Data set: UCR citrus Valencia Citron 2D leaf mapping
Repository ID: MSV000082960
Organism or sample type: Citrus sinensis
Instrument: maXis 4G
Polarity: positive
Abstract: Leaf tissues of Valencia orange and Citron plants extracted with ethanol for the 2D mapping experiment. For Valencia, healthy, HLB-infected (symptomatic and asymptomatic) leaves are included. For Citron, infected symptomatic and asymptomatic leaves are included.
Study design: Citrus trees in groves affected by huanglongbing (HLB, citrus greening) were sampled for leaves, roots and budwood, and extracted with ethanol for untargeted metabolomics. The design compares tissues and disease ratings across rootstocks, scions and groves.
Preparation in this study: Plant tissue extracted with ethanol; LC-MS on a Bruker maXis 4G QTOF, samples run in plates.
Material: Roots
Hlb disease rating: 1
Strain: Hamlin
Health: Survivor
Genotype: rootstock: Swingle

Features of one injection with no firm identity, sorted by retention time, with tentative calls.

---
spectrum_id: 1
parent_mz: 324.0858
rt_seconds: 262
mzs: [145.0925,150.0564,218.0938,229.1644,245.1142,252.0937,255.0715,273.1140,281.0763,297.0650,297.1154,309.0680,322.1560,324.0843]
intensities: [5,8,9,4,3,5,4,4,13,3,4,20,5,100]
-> Ion formula C16H15NNaO5+; adduct and structure open. Another ion of the same compound would help confirm this.

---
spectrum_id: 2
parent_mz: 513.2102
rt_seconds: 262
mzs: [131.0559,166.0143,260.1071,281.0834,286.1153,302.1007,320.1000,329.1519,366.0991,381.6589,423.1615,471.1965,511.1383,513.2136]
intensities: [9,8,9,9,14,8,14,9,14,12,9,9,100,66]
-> Best ion formula, uncertain: C26H34NaO9+. Another ion of the same compound would help confirm this.

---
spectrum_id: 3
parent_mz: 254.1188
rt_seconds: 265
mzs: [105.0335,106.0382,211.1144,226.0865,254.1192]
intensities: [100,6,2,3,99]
annotation: ["C7H5O+",null,null,null,"C16H16NO2+ (precursor)"]
-> Best ion formula, uncertain: C16H16NO2+.

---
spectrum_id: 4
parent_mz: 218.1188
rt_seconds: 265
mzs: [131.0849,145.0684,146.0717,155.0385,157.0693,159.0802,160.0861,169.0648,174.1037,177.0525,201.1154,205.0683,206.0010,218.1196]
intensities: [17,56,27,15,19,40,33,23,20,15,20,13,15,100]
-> Ion formula C13H16NO2+; adduct and structure open. A better scan would help confirm this.

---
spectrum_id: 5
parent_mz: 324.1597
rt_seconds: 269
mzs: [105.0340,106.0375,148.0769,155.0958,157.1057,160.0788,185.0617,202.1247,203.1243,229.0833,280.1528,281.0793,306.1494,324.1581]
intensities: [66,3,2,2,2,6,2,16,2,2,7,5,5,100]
annotation: ["C7H5O+",null,null,null,null,null,null,"C13H16NO+",null,null,null,null,"C20H20NO2+ (loss of H2O)","C20H22NO3+ (precursor)"]
-> Best ion formula, uncertain: C20H22NO3+.

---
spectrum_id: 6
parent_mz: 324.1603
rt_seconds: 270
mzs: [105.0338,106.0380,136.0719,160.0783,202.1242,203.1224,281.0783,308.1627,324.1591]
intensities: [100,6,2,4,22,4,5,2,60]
annotation: ["C7H5O+",null,null,null,"C13H16NO+",null,null,null,"C20H22NO3+ (precursor)"]
-> Likely formula C20H21NO3 ([M+H]+, ion C20H22NO3+). A better scan would help confirm this.

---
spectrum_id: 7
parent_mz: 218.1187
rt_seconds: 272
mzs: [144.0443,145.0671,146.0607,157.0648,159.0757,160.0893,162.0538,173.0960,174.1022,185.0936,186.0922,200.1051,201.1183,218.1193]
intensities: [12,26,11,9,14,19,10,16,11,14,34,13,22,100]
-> Ion formula C13H16NO2+; adduct and structure open. A better scan would help confirm this.

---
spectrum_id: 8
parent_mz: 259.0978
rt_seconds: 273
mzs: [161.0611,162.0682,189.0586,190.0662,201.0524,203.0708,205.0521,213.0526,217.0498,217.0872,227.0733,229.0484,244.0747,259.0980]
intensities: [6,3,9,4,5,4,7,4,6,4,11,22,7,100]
annotation: ["C10H9O2+ (loss of C5H6O2)",null,null,null,null,"C12H11O3+ (loss of C3H4O)","C11H9O4+ (loss of C4H6)",null,"C12H9O4+ (loss of C3H6)","C13H13O3+ (loss of C2H2O)","C14H11O3+ (loss of CH4O)","C13H9O4+ (loss of C2H6)",null,"C15H15O4+ (precursor)"]
-> Tentatively Xanthoxyletin, COc1c2c(cc3oc(=O)ccc13)OC(C)(C)C=C2 or a related isomer (C15H14O4, [M+H]+).
Possible structures for C15H14O4 [M+H]+ (probability): Xanthoxyletin, COc1c2c(cc3oc(=O)ccc13)OC(C)(C)C=C2: 0.25; 4-methoxy-8,8-dimethylpyrano[2,3-f]chromen-2-one, COc1cc(=O)oc2c3c(ccc12)OC(C)(C)C=C3: 0.13; 5-Methoxyseselin, COc1cc2c(c3oc(=O)ccc13)C=CC(C)(C)O2: 0.06; Alloxanthoxyletin, COc1cc2oc(=O)ccc2c2c1C=CC(C)(C)O2: 0.05; 5-methoxy-2,2-dimethylpyrano[3,2-h]chromen-9-one, COc1cc2ccc(=O)oc2c2c1C=CC(C)(C)O2: 0.05; other: 0.46
